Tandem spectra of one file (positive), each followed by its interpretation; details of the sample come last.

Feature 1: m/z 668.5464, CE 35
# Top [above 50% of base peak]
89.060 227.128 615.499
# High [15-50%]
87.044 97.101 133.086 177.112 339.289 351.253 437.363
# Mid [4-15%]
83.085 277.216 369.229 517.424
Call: Best ion formula, uncertain: C39H74NO7+. The spectrum may be mixed. Retention time: 241 s.
Fragment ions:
- m/z 83.085 C6H11+
- m/z 87.044 C4H7O2+
- m/z 97.101 C7H13+
- m/z 227.128 C12H19O4+
- m/z 277.216 C18H29O2+
- m/z 339.289 C21H39O3+
- m/z 351.253 C21H35O4+
- m/z 437.363 C27H49O4+
- m/z 615.499 C39H67O5+

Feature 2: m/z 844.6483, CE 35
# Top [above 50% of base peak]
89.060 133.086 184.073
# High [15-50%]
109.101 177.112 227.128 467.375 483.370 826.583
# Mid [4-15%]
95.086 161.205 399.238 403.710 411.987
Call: Fragments with one fitting formula: 109.101 C8H13+, 95.086 C7H11+, 89.060 C4H9O2+. Often a marker: 89.060 (polyethylene glycol unit); isomers are possible. The spectrum may be mixed. Retention time: 242 s.

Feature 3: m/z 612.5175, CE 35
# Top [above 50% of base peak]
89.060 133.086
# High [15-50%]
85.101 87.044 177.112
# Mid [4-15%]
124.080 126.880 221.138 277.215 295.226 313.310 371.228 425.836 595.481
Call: C36H70NO6+; most likely C36H66O6 as [M+NH4]+. No structure assigned. A better scan would help confirm this. Retention time: 242 s.
Fragment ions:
- m/z 85.101 C6H13+
- m/z 87.044 C4H7O2+
- m/z 277.215 C18H29O2+
- m/z 295.226 C18H31O3+
- m/z 313.310 C20H41O2+

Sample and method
Source: Homo sapiens
Acquired on: Obitrap ID-X Tribrid
Study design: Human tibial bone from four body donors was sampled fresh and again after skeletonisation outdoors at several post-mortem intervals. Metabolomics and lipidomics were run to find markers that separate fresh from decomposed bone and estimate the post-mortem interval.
Sample metadata: method: reversed-phase C18, positive ESI, lipidomics; material: tibial bone; clinical group: deceased body donor; time: 2-10 days (fresh, pre-placement); decomposition stage: Fresh
Title: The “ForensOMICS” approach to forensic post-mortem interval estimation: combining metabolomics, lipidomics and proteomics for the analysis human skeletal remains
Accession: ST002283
